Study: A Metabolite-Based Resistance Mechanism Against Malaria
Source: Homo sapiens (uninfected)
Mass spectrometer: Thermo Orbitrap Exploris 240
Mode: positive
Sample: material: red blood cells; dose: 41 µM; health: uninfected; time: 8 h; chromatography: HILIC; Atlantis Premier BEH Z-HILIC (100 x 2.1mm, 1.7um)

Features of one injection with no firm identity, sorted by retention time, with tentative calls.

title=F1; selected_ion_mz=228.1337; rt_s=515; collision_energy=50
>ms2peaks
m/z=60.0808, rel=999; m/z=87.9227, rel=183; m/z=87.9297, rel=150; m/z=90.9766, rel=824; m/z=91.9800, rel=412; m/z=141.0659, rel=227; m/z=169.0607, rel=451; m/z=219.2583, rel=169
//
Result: Ion formula probably C10H18N3O3+. This ion alone may not settle the call. The spectrum may be mixed.

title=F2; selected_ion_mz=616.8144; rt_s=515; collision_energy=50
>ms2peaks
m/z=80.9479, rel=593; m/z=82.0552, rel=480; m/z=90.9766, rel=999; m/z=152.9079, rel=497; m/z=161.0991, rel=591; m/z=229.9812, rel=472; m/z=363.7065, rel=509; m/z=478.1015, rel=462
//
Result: Reads as inorganic or metal-containing ion. Estimated probability 0.65.

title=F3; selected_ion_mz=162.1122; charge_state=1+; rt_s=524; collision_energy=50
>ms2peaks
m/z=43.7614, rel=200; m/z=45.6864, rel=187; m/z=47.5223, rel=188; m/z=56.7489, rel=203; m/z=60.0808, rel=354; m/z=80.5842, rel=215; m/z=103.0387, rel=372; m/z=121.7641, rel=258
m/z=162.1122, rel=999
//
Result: Composition C7H16NO3+; not identified further. This scan alone may not settle the call.

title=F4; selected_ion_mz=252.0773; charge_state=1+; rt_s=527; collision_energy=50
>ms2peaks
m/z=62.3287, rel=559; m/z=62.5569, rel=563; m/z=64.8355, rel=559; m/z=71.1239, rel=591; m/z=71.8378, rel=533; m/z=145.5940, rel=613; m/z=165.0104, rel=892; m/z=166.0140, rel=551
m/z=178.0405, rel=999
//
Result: Composition C9H15N3NaO2S+; not identified further. This ion alone may not settle the call. Much of the strong signal is not assigned to this ion.

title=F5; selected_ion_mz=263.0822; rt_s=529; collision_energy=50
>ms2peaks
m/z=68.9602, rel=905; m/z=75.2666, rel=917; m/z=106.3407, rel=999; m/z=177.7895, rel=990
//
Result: Ion formula probably C8H20KN2O3S+. This ion alone may not settle the call. Much of the strong signal is not assigned to this ion.

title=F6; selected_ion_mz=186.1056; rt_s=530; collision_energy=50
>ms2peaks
m/z=60.0808, rel=327, annotation=C3H10N+; m/z=69.0575, rel=205; m/z=100.9670, rel=548; m/z=127.0324, rel=999, annotation=C5H7N2S+; m/z=186.1064, rel=510, annotation=precursor
//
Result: Ion formula probably C8H16N3S+. Possibly formed in the source. Estimated probability 0.80. The spectrum may be mixed.

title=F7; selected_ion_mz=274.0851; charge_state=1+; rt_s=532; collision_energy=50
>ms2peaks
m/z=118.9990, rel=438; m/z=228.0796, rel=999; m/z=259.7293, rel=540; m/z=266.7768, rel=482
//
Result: Ion formula probably C10H16N3O4S+. This scan alone may not settle the call.

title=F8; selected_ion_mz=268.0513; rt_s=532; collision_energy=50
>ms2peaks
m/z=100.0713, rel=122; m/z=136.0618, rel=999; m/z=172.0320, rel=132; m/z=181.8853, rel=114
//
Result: Composition C9H15KN3O2S+; not identified further. This ion alone may not settle the call. The spectrum may be mixed.

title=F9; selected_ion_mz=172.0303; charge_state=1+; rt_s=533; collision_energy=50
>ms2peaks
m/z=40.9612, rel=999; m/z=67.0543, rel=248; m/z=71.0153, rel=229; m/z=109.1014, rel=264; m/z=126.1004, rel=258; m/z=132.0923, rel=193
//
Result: Unknown.

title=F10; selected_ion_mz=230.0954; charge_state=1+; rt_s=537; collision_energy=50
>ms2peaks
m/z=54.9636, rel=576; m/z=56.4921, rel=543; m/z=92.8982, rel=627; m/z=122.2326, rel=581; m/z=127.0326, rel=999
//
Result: Composition C9H16N3O2S+; not identified further. This scan alone may not settle the call. Much of the strong signal is not assigned to this ion.

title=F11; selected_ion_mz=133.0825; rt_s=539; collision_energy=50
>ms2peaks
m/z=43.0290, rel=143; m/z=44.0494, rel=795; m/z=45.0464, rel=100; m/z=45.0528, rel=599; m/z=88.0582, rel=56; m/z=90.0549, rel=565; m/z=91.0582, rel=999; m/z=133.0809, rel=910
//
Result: Not annotated.

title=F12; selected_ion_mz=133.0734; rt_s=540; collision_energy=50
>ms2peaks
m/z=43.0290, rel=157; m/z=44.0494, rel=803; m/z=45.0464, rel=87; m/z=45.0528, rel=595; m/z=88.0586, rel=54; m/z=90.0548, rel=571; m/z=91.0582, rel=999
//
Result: Low-mass fragments fit 90.0548 C3H8NO2+, 44.0494 C2H6N+. The spectrum may be mixed.

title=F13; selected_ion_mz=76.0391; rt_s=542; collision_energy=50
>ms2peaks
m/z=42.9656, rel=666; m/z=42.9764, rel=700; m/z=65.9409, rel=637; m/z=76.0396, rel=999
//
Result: Ion formula probably C2H6NO2+. Much of the strong signal is not assigned to this ion.

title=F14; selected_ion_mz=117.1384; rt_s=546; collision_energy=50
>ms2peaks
m/z=41.1178, rel=188; m/z=45.4585, rel=177; m/z=58.0652, rel=501, annotation=C3H8N+; m/z=59.8517, rel=201; m/z=72.0807, rel=764, annotation=C4H10N+; m/z=100.1120, rel=999, annotation=C6H14N+; m/z=114.4521, rel=220
//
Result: C6H17N2+; most likely C6H16N2 as [M+H]+. No structure assigned. Estimated probability 0.98.

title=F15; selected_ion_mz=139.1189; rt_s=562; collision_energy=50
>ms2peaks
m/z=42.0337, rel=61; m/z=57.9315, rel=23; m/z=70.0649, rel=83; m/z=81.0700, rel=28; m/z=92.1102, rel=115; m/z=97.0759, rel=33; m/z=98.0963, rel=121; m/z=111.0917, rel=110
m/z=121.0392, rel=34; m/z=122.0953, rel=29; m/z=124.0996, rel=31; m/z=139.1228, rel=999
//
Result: Possibly a dimer of the ion at 70.0649. The spectrum may be mixed.

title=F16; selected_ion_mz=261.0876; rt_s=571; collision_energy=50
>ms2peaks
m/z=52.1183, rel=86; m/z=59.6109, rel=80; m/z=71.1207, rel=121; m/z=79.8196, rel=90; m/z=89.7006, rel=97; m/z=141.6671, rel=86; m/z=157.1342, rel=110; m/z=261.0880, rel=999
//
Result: Composition C8H18N2NaO4S+; not identified further. This scan alone may not settle the call.

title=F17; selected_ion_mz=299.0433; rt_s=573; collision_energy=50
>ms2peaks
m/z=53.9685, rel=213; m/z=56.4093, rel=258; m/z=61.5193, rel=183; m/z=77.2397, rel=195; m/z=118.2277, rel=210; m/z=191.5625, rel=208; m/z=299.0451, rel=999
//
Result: Ion formula probably C8H17KN2NaO4S+. This ion alone may not settle the call. Much of the strong signal is not assigned to this ion.

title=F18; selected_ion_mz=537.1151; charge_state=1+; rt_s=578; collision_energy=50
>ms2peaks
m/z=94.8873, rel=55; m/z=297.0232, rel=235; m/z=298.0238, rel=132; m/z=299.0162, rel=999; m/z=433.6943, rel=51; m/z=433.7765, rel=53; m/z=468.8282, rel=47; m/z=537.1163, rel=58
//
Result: Ranked ion formulas (unconfirmed): C25H26ClO11+ 0.12.

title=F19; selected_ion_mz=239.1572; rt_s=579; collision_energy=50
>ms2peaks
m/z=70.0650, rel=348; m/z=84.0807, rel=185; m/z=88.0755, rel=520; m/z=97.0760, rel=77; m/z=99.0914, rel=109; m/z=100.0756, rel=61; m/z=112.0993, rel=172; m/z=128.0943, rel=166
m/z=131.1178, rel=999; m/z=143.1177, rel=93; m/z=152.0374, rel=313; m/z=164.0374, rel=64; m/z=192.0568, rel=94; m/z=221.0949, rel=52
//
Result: Low-mass fragments fit 99.0914 C5H11N2+, 97.0760 C5H9N2+, 84.0807 C5H10N+, 70.0650 C4H8N+. Possible markers: 84.0807 (lysine or pipecolate immonium), 70.0650 (proline immonium). The spectrum may be mixed.

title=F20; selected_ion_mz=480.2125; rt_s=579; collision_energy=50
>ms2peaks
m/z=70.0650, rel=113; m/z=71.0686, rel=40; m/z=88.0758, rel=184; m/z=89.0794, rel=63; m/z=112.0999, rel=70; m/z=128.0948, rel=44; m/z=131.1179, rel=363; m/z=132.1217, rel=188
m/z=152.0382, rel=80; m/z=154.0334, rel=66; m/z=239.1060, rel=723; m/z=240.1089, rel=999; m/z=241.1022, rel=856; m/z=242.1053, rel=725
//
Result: Low-mass fragments fit 131.1179 C6H15N2O+, 88.0758 C4H10NO+, 70.0650 C4H8N+. The spectrum may be mixed.

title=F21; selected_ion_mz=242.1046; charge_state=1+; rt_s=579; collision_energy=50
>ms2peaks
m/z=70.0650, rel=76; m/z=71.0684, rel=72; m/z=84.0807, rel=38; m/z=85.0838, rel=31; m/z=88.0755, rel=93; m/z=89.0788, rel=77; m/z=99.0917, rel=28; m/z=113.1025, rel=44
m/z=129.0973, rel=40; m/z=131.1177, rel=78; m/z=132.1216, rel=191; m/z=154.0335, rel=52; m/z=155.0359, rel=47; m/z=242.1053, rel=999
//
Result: Low-mass fragments fit 99.0917 C5H11N2+, 88.0755 C4H10NO+, 84.0807 C5H10N+, 70.0650 C4H8N+. Possible markers: 84.0807 (lysine or pipecolate immonium), 70.0650 (proline immonium).

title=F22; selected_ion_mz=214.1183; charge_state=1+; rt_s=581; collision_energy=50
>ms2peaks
m/z=50.3363, rel=317; m/z=59.9225, rel=268; m/z=60.0807, rel=963, annotation=C3H10N+; m/z=61.2774, rel=267; m/z=111.0555, rel=999, annotation=C5H7N2O+; m/z=112.3797, rel=279; m/z=200.5715, rel=279
//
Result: C9H16N3O3+; most likely C9H15N3O3 as [M+H]+. No structure assigned. Estimated probability 0.78.

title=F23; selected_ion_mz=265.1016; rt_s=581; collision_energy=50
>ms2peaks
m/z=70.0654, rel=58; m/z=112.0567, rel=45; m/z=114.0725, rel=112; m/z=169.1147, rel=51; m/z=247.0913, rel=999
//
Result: Neutral losses: H2O to 247.0913. Low-mass fragments fit 70.0654 C4H8N+.

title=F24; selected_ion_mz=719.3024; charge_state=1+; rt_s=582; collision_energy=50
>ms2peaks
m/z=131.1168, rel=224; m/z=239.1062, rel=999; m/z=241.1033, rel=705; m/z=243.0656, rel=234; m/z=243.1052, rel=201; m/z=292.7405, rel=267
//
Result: Unassigned.

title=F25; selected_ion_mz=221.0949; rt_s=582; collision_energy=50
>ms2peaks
m/z=56.0495, rel=83, annotation=C3H6N+; m/z=70.0653, rel=100, annotation=C4H8N+; m/z=84.0805, rel=314, annotation=C5H10N+; m/z=97.0760, rel=176, annotation=C5H9N2+; m/z=108.9950, rel=75, annotation=C2H5O3S+; m/z=111.9499, rel=47; m/z=112.0994, rel=648; m/z=141.1395, rel=54, annotation=C8H17N2+
m/z=164.0379, rel=99, annotation=C5H10NO3S+; m/z=192.0562, rel=189; m/z=218.9065, rel=41; m/z=221.0953, rel=999, annotation=precursor
//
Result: [M+H-H2O]+ of C8H18N2O4S; best candidate, uncertain: 4-(2-Hydroxyethyl)-1-piperazineethanesulfonic acid, O=S(=O)(O)CCN1CCN(CCO)CC1. Estimated probability 0.66.
Possible structures (probability): 4-(2-Hydroxyethyl)-1-piperazineethanesulfonic acid, O=S(=O)(O)CCN1CCN(CCO)CC1 as [M+H-H2O]+ (0.66) | C=CN1CCN(CCS(=O)(=O)O)CC1 as [M+H]+ (in silico) (0.03) | something else (0.31)

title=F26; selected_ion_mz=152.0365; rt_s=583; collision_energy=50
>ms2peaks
m/z=42.0338, rel=249, annotation=C2H4N+; m/z=45.0275, rel=80; m/z=56.0495, rel=186, annotation=C3H6N+; m/z=70.0650, rel=999, annotation=C4H8N+; m/z=152.0374, rel=983, annotation=precursor
//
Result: C4H10NO3S+; most likely C4H9NO3S as [M+H]+. No structure assigned. Estimated probability 0.85.

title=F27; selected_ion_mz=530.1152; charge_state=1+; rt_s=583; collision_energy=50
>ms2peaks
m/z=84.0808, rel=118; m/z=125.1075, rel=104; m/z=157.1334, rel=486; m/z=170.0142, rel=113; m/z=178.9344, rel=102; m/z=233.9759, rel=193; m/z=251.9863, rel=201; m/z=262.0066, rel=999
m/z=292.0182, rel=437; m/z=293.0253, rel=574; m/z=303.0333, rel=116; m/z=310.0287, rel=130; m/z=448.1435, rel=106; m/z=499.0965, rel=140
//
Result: Low-mass fragments fit 157.1334 C8H17N2O+, 125.1075 C7H13N2+, 84.0808 C5H10N+.

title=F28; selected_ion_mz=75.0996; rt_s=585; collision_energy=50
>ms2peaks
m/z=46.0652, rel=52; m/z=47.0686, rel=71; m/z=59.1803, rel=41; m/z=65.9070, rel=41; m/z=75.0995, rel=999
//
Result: Composition C4H12N+; not identified further. What was isolated is the M+1 isotope of that ion.

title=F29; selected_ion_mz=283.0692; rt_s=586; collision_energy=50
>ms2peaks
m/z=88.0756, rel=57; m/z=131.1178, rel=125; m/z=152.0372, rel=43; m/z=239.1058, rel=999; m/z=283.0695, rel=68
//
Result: Low-mass fragments fit 131.1178 C6H15N2O+, 88.0756 C4H10NO+. The spectrum may be mixed.
